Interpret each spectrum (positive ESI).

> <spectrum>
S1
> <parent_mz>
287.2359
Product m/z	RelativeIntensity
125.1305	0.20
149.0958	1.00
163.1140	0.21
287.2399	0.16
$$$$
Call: Ion formula probably C20H31O+. This scan alone may not settle the call. tR 7.2 min.
Possible structures for C20H30O [M+H]+ (probability): Ferruginol, CC(C)c1cc2c(cc1O)C1(C)CCCC(C)(C)C1CC2, p=0.14; CCCc1c(O)ccc2c1CCC1C(C)(C)CCCC21C, p=0.03; other, p=0.83
Assigned peaks: 149.0958 = C10H13O+; 287.2399 = C20H31O+ (precursor)

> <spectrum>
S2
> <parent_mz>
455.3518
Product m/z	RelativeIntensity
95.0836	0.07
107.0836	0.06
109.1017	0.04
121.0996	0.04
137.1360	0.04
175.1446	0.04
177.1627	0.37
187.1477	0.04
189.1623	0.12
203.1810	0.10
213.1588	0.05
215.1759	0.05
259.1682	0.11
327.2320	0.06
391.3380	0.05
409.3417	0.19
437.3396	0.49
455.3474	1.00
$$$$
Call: Precursor loses H2O to 437.3396. By mass alone: 109.1017 C8H13+. tR 7.3 min.

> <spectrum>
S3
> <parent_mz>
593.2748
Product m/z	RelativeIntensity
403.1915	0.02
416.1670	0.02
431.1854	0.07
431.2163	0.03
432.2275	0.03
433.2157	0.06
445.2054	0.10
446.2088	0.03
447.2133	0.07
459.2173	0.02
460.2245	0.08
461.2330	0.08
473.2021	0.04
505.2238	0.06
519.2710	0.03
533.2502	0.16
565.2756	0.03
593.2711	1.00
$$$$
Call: Ion formula probably C35H37N4O5+. tR 7.4 min.
Assigned peaks: 432.2275 = C26H30N3O3+; 433.2157 = C31H29O2+; 445.2054 = C31H27NO2+•; 447.2133 = C28H31O5+; 461.2330 = C30H29N4O+; 505.2238 = C31H29N4O3+ (C4H8O2 lost); 593.2711 = C35H37N4O5+ (precursor)

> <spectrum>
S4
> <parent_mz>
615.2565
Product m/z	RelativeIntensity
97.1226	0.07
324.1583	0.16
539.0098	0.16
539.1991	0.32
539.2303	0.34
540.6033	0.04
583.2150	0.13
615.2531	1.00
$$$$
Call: Ion formula probably C35H36N4NaO5+. Another ion of the same compound would help confirm this. tR 7.5 min.

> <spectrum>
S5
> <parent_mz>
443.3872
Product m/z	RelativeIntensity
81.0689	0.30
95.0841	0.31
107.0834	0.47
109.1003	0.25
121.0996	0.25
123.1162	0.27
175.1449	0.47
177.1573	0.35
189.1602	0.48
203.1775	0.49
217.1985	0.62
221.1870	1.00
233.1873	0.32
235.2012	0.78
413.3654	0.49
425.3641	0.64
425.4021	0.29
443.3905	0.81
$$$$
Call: The ion is C30H51O2+. Much of the strong signal is not assigned to this ion. tR 7.5 min.

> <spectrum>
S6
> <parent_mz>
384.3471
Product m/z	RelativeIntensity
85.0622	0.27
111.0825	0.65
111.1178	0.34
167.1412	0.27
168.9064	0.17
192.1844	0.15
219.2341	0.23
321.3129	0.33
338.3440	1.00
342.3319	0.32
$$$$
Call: Ion formula probably C23H46NO3+. This scan alone may not settle the call. tR 7.7 min.

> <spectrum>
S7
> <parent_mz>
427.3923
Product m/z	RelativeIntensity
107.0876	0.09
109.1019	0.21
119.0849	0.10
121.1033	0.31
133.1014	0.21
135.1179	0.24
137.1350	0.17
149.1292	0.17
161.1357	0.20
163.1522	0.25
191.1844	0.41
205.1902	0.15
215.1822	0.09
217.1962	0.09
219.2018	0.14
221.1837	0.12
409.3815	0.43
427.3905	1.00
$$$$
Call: The ion is C30H51O+. tR 7.8 min.

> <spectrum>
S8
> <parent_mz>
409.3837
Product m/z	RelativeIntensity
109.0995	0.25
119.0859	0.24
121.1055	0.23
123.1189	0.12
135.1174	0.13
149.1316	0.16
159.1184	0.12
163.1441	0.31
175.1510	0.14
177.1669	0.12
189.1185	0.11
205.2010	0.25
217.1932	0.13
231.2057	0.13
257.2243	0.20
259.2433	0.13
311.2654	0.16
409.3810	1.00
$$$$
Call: Ion formula probably C30H49+. tR 7.8 min.

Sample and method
Source: Rosmarinus officinalis
Acquired on: Maxis II qTOF
Method: Maxis II qTOF
Material: flower
Setting: plant zone 4
Data set: Rosmarinus officinalis - Rosemary plant - 3D molecular cartography
Accession: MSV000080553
